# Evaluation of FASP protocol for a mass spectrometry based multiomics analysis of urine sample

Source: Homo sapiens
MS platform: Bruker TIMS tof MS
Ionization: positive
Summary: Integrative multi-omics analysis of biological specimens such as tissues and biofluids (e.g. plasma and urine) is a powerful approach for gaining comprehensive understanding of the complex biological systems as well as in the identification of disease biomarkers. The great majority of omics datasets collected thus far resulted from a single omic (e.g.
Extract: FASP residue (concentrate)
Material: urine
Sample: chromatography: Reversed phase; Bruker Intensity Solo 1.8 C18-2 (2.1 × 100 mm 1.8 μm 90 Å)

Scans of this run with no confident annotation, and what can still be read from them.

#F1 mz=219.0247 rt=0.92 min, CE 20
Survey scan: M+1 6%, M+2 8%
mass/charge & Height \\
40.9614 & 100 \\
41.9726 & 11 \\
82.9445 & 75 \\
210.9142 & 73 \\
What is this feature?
Reads as inorganic or metal-containing ion. Confidence 0.65.

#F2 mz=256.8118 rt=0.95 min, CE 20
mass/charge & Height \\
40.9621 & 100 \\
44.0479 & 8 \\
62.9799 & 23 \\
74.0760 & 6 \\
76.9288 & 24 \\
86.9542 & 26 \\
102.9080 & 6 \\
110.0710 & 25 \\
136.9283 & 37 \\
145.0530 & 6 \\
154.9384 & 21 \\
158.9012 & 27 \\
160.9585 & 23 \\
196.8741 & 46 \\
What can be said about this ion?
Reads as inorganic or metal-containing ion. Confidence 0.65.

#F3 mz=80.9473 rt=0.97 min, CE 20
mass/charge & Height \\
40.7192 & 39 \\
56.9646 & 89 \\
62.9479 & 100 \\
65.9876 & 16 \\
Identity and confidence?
Reads as inorganic or metal-containing ion. This scan alone may not settle the call. Confidence 0.78.

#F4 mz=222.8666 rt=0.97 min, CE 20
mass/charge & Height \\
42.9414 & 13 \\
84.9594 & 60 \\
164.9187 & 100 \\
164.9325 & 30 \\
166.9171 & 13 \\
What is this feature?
Reads as inorganic or metal-containing ion. Confidence 0.65. The spectrum may be mixed.

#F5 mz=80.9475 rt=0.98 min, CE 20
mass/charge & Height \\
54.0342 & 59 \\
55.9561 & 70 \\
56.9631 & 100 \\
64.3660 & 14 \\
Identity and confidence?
Reads as inorganic or metal-containing ion. Confidence 0.80.

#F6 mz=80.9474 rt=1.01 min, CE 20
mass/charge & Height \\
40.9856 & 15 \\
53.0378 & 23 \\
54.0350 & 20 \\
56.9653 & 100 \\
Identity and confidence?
Reads as inorganic or metal-containing ion. Confidence 0.65.

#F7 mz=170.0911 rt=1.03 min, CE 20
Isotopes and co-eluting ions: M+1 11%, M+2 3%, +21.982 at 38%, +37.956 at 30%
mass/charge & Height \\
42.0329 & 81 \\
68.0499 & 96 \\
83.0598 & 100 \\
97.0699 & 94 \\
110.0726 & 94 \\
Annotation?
C7H12N3O2+; most likely C7H11N3O2 as [M+H]+. No structure assigned. Confidence 0.89.
Assigned peaks: m/z 42.0329 C2H4N+ (loss of C5H8N2O2); m/z 68.0499 C4H6N+ (loss of C3H6N2O2); m/z 83.0598 C4H7N2+ (loss of C3H5NO2)

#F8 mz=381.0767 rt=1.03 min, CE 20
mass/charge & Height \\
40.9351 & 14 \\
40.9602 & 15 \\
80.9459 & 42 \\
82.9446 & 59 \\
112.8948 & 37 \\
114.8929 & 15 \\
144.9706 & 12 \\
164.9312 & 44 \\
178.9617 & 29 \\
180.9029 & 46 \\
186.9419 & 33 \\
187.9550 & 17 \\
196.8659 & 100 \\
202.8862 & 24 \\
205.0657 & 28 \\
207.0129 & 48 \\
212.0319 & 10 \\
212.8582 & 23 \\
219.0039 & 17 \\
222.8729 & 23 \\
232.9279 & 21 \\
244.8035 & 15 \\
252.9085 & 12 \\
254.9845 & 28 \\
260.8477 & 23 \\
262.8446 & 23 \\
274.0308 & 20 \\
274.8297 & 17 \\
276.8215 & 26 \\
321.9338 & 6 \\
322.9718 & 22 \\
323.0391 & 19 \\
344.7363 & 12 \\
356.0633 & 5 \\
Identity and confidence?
Reads as inorganic or metal-containing ion. Confidence 0.65. The spectrum may be mixed.

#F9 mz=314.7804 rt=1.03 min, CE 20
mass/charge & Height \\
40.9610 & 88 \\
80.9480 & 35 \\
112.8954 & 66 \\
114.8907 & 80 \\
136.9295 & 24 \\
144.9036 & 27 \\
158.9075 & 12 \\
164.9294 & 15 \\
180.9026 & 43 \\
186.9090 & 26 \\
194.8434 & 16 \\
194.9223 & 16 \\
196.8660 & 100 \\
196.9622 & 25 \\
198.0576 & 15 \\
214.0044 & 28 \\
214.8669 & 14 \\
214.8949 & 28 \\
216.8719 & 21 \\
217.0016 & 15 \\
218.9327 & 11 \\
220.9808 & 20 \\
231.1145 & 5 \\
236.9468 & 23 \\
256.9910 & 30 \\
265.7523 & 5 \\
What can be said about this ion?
Reads as inorganic or metal-containing ion. Confidence 0.65.

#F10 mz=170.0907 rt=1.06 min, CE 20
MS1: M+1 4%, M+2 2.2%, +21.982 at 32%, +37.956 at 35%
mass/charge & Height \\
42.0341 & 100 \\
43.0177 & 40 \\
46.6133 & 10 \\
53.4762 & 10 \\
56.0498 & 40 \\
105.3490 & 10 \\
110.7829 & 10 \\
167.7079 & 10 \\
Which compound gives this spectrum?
C7H12N3O2+; most likely C7H11N3O2 as [M+H]+. No structure assigned. Confidence 0.74.
Assigned peaks: m/z 42.0341 C2H4N+ (loss of C5H8N2O2); m/z 43.0177 C2H3O+ (loss of C5H9N3O); m/z 56.0498 C3H6N+ (loss of C4H6N2O2)

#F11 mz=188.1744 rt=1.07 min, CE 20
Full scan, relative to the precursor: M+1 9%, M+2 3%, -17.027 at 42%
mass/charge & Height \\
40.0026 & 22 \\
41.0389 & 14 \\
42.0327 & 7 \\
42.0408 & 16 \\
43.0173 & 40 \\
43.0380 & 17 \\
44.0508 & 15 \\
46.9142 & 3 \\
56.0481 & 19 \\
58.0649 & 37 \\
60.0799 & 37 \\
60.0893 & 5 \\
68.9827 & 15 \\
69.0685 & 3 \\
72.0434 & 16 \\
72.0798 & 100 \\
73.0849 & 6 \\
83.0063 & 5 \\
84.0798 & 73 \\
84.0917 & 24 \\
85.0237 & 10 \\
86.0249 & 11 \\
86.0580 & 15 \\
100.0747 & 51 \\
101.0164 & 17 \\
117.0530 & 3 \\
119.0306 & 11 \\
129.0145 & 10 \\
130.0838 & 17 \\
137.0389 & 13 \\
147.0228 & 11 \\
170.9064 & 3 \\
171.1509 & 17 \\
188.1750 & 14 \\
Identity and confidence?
C9H22N3O+; most likely C9H21N3O as [M+H]+. No structure assigned. Confidence 0.85.
Assigned peaks: m/z 41.0389 C3H5+ (loss of C6H17N3O); m/z 42.0327 C2H4N+ (loss of C7H18N2O); m/z 43.0173 C2H3O+ (loss of C7H19N3); m/z 56.0481 C3H6N+ (loss of C6H16N2O); m/z 58.0649 C3H8N+ (loss of C6H14N2O); m/z 60.0799 C3H10N+ (loss of C6H12N2O); m/z 72.0434 C3H6NO+ (loss of C6H16N2); m/z 72.0798 C4H10N+ (loss of C5H12N2O); m/z 84.0798 C5H10N+ (loss of C4H12N2O); m/z 100.0747 C5H10NO+ (loss of C4H12N2); m/z 188.1750 C9H22N3O+ precursor
Chance of each structure for C9H21N3O [M+H]+: 0.06 N1-Acetylspermidine, CC(=O)NCCCNCCCCN; 0.04 N8-Acetylspermidine, CC(=O)NCCCCNCCCN; 0.90 none of these

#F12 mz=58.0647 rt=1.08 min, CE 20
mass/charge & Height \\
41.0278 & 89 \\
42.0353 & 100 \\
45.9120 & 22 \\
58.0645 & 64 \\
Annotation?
Tentative composition C3H8N+. This scan alone may not settle the call.

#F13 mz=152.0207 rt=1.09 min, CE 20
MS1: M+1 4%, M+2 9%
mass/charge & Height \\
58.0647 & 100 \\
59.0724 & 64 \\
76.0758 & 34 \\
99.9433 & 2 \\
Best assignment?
Ion formula C4H7KN3O+; adduct and structure open. This ion alone may not settle the call. Some main peaks are unassigned, so the spectrum may be mixed.

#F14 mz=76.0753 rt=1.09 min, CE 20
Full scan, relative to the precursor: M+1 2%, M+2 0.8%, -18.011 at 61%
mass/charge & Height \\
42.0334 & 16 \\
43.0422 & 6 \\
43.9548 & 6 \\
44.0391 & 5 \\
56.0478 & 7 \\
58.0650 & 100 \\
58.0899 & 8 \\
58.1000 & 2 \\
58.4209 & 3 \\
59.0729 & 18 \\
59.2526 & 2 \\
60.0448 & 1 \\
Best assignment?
Likely Trimethylamine N-oxide, C[N+](C)(C)[O-] (C3H9NO, [M+H]+). Confidence 0.86.
Assigned peaks: m/z 42.0334 C2H4N+ (loss of CH6O); m/z 58.0650 C3H8N+ (loss of H2O)
Chance of each structure for C3H9NO [M+H]+: 0.86 Trimethylamine N-oxide, C[N+](C)(C)[O-]; 0.14 none of these

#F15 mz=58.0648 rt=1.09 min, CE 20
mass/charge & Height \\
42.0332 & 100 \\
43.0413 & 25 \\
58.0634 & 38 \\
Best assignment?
Tentative composition C3H8N+. This scan alone may not settle the call. Confidence 0.79.
Assigned peaks: m/z 42.0332 C2H4N+ (loss of CH4)
Chance of each structure: 0.09 Allylamine, C=CCN as [M+H]+; 0.06 1-Amino-2-propanol, CC(O)CN as [M+H-H2O]+; 0.06 Propyleneimine, CC1CN1 as [M+H]+; 0.04 Azetidine, C1CNC1 as [M+H]+; 0.03 Cyclopropylamine, NC1CC1 as [M+H]+; 0.72 none of these

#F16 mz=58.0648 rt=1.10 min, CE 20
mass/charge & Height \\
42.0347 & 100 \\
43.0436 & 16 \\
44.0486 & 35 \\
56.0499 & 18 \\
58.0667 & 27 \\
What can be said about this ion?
Ion formula C3H8N+; adduct and structure open. This scan alone may not settle the call.
